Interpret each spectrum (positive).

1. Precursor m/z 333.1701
strong (>30%): 201.091 [C13H13O2+] 269.189 287.164 [C18H23O3+] 287.200 315.159 [C19H23O4+] 315.195 333.168 [C19H25O5+ (precursor)]
medium (5-30%): 107.085 [C8H11+] 187.075 [C12H11O2+] 241.159 [C17H21O+]
Best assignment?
Ion formula probably C19H25O5+. Confidence 0.89. Observed at 240 s.

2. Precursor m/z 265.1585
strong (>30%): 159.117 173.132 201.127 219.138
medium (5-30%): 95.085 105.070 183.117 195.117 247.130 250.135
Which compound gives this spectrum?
Low-mass fragments fit 173.132 C13H17+, 105.070 C8H9+, 95.085 C7H11+. No confident formula. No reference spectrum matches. Observed at 243 s.

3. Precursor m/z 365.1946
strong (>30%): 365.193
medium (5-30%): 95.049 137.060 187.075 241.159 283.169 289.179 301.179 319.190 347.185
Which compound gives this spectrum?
Mass differences fit H2O to 347.185, CH2O2 to 319.190, CH2O2 + H2O to 301.179. Ranked ion formulas (unconfirmed): C20H29O6+, score 0.88. The first would be C20H28O6 as [M+H]+. Under C20H29O6+: assigned ions: 347.185 C20H27O5+, 319.190 C19H27O4+, 301.179 C19H25O3+, 289.179 C18H25O3+, 283.169 C19H23O2+, 241.159 C17H21O+, 187.075 C12H11O2+, 137.060 C8H9O2+, 95.049 C6H7O+. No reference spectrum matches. Observed at 243 s.

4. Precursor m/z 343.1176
strong (>30%): 219.065 [C12H11O4+] 297.112 [C18H17O4+] 315.159
medium (5-30%): 151.039 [C8H7O3+] 191.070 [C11H11O3+] 265.086 [C17H13O3+] 279.138 297.148 325.107 [C19H17O5+] 343.117 [C19H19O6+ (precursor)]
Best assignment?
C19H19O6+; most likely C19H18O6 as [M+H]+. No structure assigned. Confidence 0.84. Observed at 243 s.
Ranked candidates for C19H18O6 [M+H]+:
- COc1cc(C=CC(=Cc2ccc(O)c(OC)c2)C(=O)O)ccc1O (19%)
- COc1cc(C=C2CC(c3ccc(O)c(OC)c3)OC2=O)ccc1O (in silico) (9%)
- 5-[bis(4-hydroxy-3-methoxyphenyl)methylidene]oxolan-2-one, COc1cc(C(=C2CCC(=O)O2)c2ccc(O)c(OC)c2)ccc1O (5%)
- not listed (67%)

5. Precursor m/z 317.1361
strong (>30%): 317.136 [C16H22NaO5+ (precursor)]
medium (5-30%): 95.085 [C7H11+] 137.060 [C8H9O2+] 211.148 253.158 253.195 271.169 271.205 299.164 299.200
What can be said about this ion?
Ion formula probably C16H22NaO5+. Confidence 0.58. Observed at 245 s.

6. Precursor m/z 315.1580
strong (>30%): 269.190 315.157 [C17H24NaO4+ (precursor)]
medium (5-30%): 137.096 [C9H13O+] 147.080 [C10H11O+] 191.070 [C11H11O3+] 209.132 [C16H17+] 269.154 297.075 297.148 297.185
Best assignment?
C17H24NaO4+; most likely C17H24O4 as [M+Na]+. No structure assigned. Confidence 0.77. Observed at 248 s.

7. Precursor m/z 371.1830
strong (>30%): 371.184 [C20H28NaO5+ (precursor)]
medium (5-30%): 131.049 [C9H7O+] 137.060 [C8H9O2+] 151.039 [C8H7O3+] 353.172 [C20H26NaO4+]
weak (<5%): 151.075 [C9H11O2+] 163.075 [C10H11O2+] 175.075 [C11H11O2+] 189.091 [C12H13O2+] 219.065 [C12H11O4+]
What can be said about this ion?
Ion formula probably C20H28NaO5+. Confidence 0.83. Observed at 249 s.

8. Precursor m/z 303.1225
strong (>30%): 137.060 [C8H9O2+] 147.044 [C9H7O2+] 151.075 [C9H11O2+] 171.080 [C12H11O+] 175.075 [C11H11O2+]
medium (5-30%): 59.050 [C3H7O+] 179.070 [C10H11O3+] 227.143 229.122 [C15H17O2+] 285.184
What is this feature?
Ion formula probably C17H19O5+. Confidence 0.87. Observed at 251 s.

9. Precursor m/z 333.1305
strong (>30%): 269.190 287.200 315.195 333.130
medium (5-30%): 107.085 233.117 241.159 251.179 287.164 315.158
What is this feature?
The ion is C16H22NaO6+. This ion alone may not settle the call. Observed at 252 s.

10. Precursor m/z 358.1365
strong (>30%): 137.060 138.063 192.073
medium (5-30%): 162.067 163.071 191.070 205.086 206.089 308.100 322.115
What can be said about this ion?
Mass differences fit 2 H2O to 322.115. Low-mass fragments fit 137.060 C8H9O2+. No confident formula. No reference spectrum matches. Observed at 254 s.

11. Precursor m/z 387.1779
strong (>30%): 185.096 [C13H13O+]
medium (5-30%): 159.080 [C11H11O+] 197.096 [C14H13O+] 252.151 267.174 [C19H23O+] 387.178 [C20H28NaO6+ (precursor)]
weak (<5%): 157.101 211.112 369.168
Which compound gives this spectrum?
Ion formula probably C20H28NaO6+. Confidence 0.79. Observed at 257 s.

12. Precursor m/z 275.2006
strong (>30%): 139.039 151.039 275.201 [C18H27O2+ (precursor)]
medium (5-30%): 81.070 [C6H9+] 93.070 [C7H9+] 105.070 [C8H9+] 119.086 [C9H11+] 133.101 147.117 229.159 [C16H21O+]
Which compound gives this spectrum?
The ion is C18H27O2+. Confidence 1.00. Observed at 259 s.

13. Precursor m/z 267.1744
strong (>30%): 85.065 [C5H9O+] 121.065 [C8H9O+] 211.112 [C15H15O+] 225.128 [C16H17O+] 249.145 267.174 [C19H23O+ (precursor)]
medium (5-30%): 83.049 [C5H7O+] 207.117 [C16H15+] 209.133 [C16H17+] 221.153
Identity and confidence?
[M+H-H2O]+ of C19H24O2; best candidate, uncertain: Methyltrienolone, CC1(O)CCC2C3CCC4=CC(=O)CCC4=C3C=CC21C. Likely class: Steroids and steroid derivatives. Confidence 0.58. Observed at 265 s.
Ranked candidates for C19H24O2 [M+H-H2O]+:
- Methyltrienolone, CC1(O)CCC2C3CCC4=CC(=O)CCC4=C3C=CC21C (58%)
- CC1(O)CCC2C3CCC4=CCC(=O)CC4=C3C=CC21C (5%)
- not listed (37%)

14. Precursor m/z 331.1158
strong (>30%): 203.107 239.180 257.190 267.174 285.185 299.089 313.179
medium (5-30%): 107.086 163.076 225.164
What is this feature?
Ion formula probably C16H20NaO6+. This scan alone may not settle the call. Observed at 266 s.

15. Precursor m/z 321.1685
strong (>30%): 321.168 [C16H26NaO5+ (precursor)]
medium (5-30%): 81.070 [C6H9+] 95.086 [C7H11+] 107.086 [C8H11+] 109.101 [C8H13+] 121.101 147.117 257.190 275.237 303.195
Best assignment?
Ion formula probably C16H26NaO5+. This ion alone may not settle the call. Confidence 0.78. Observed at 267 s.

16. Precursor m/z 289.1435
strong (>30%): 161.060 [C10H9O2+] 243.175 289.143 [C17H21O4+ (precursor)]
medium (5-30%): 85.065 [C5H9O+] 95.086 [C7H11+] 173.060 [C11H9O2+] 187.076 [C12H11O2+] 225.164 243.138 [C16H19O2+] 271.169
What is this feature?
C17H21O4+; most likely C17H20O4 as [M+H]+. No structure assigned. Likely class: Prenol lipids. Confidence 0.90. Observed at 268 s.
Ranked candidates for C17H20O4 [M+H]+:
- CC1(C(=O)O)CCCC2(C)c3ccc(O)cc3C(=O)CC12 (44%)
- not listed (56%)

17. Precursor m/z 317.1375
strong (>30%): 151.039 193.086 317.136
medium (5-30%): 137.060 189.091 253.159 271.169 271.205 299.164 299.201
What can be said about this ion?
Ranked ion formulas (unconfirmed): C18H21O5+, score 0.61. Under C18H21O5+: peaks explained: 193.086 C11H13O3+, 189.091 C12H13O2+, 151.039 C8H7O3+, 137.060 C8H9O2+. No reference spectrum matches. Observed at 268 s.

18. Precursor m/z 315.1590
strong (>30%): 251.179 269.190 297.184
medium (5-30%): 147.080 [C10H11O+] 187.112 [C13H15O+] 195.117 [C15H15+] 211.148 [C16H19+] 213.127 [C15H17O+] 219.102 [C13H15O3+] 315.158 [C19H23O4+ (precursor)]
What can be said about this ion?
Ion formula probably C19H23O4+. May be an in-source fragment. Confidence 0.90. Observed at 272 s.

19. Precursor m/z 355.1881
strong (>30%): 337.177 [C20H26NaO3+] 355.188 [C20H28NaO4+ (precursor)]
medium (5-30%): 131.049 [C9H7O+] 137.060 [C8H9O2+] 151.075 [C9H11O2+] 163.075 [C10H11O2+] 231.065 305.117 337.143
weak (<5%): 151.039 [C8H7O3+]
Identity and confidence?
C20H28NaO4+; most likely C20H28O4 as [M+Na]+. No structure assigned. Confidence 0.80. Observed at 273 s.

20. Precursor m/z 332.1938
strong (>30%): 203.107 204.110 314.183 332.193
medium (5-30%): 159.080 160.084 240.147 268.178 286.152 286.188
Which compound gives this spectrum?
Mass differences fit H2O to 314.183, CH2O2 to 286.188, C2H6O to 286.152, CH2O2 + H2O to 268.178. No confident formula. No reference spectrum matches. Observed at 275 s.

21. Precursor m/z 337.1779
strong (>30%): 337.177 [C20H26NaO3+ (precursor)]
medium (5-30%): 81.070 [C6H9+] 95.086 [C7H11+] 107.086 [C8H11+] 121.101 167.106 [C10H15O2+] 273.185 [C18H25O2+] 291.195 319.190 319.225
Identity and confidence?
Ion formula probably C20H26NaO3+. This ion alone may not settle the call. Confidence 0.82. Observed at 275 s.

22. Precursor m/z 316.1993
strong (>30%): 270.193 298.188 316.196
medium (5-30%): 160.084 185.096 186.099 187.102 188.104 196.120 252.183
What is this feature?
Mass differences fit H2O to 298.188, CH2O2 to 270.193, CH2O2 + H2O to 252.183. No confident formula. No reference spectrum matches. Observed at 277 s.

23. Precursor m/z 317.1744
strong (>30%): 203.106 [C13H15O2+] 253.195 271.205 299.200 317.174 [C19H25O4+ (precursor)]
medium (5-30%): 107.086 [C8H11+] 109.101 [C8H13+] 131.086 157.101 [C12H13+] 299.164 [C19H23O3+]
Annotation?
The ion is C19H25O4+. This scan alone may not settle the call. Confidence 0.95. Observed at 278 s.

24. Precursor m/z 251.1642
strong (>30%): 57.070 [C4H9+] 85.065 [C5H9O+] 123.080 [C8H11O+] 149.096 [C10H13O+] 209.132
medium (5-30%): 81.070 [C6H9+] 93.070 [C7H9+] 95.086 [C7H11+] 181.101 [C14H13+] 195.117
Which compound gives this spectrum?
C15H23O3+; most likely C15H22O3 as [M+H]+. No structure assigned. Confidence 0.84. Observed at 282 s.

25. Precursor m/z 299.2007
strong (>30%): 253.122 253.195 [C19H25+] 271.133 299.201 [C20H27O2+ (precursor)]
medium (5-30%): 159.080 [C11H11O+] 185.096 [C13H13O+] 197.132 [C15H17+] 211.148 [C16H19+] 213.127 [C15H17O+] 253.159 [C18H21O+]
Identity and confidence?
The ion is C20H27O2+. Confidence 0.90. Observed at 283 s.

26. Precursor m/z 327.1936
strong (>30%): 137.060 [C8H9O2+] 327.193 [C19H28NaO3+ (precursor)]
medium (5-30%): 131.049 [C9H7O+] 133.065 [C9H9O+] 151.039 [C8H7O3+] 163.075 [C10H11O2+] 267.138 281.153 299.164 309.148
Best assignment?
Ion formula probably C19H28NaO3+. This ion alone may not settle the call. Confidence 0.69. Observed at 284 s.

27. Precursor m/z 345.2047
strong (>30%): 299.164 [C19H23O3+] 345.204 [C21H29O4+ (precursor)]
medium (5-30%): 137.060 [C8H9O2+] 217.086 [C13H13O3+] 239.107 253.159 [C18H21O+] 267.174 [C19H23O+] 281.154 [C19H21O2+] 285.185 [C19H25O2+] 327.159
What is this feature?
Ion formula probably C21H29O4+. Confidence 0.64. Observed at 285 s.

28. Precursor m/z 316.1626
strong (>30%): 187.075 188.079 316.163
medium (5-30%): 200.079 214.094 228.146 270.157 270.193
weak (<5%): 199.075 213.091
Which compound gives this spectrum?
Ion formula probably C19H23O4+. The selected precursor is its M+1 isotope peak. Observed at 287 s.

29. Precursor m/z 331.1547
strong (>30%): 131.049 [C9H7O+] 163.075 [C10H11O2+] 187.112 [C13H15O+] 267.174 285.185
medium (5-30%): 151.039 [C8H7O3+] 203.107 [C13H15O2+] 207.101 [C12H15O3+] 225.128 [C16H17O+] 313.179
What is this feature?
Ion formula probably C19H23O5+. May be an in-source fragment. Confidence 0.79. Observed at 290 s.

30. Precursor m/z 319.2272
strong (>30%): 191.070 [C11H11O3+] 203.070
medium (5-30%): 107.085 [C8H11+] 123.117 [C9H15+] 159.117 273.149 273.185 [C18H25O2+] 301.180 301.216 [C20H29O2+] 319.227 [C20H31O3+ (precursor)]
Which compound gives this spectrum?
C20H31O3+; most likely C20H30O3 as [M+H]+. No structure assigned. Confidence 0.72. Observed at 290 s.
Ranked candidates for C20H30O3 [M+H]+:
- 7alpha-Hydroxykaur-16-en-19-oic acid, C=C1CC23CC1CCC2C1(C)CCCC(C)(C(=O)O)C1CC3O (8%)
- Isosteviol, CC12CCC3C(CCC4C(C)(C(=O)O)CCCC34C)(CC1=O)C2 (5%)
- 14-deoxycrassin, C=C1C(=O)OC2CC1CCC(C)=CCCC(C)=CCCC2(C)O (5%)
- Steviol, C=C1CC23CCC4C(C)(C(=O)O)CCCC4(C)C2CCC1(O)C3 (4%)
- not listed (78%)

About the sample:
Source given for the study: environmental samples
Instrument: Q Exactive
Preparation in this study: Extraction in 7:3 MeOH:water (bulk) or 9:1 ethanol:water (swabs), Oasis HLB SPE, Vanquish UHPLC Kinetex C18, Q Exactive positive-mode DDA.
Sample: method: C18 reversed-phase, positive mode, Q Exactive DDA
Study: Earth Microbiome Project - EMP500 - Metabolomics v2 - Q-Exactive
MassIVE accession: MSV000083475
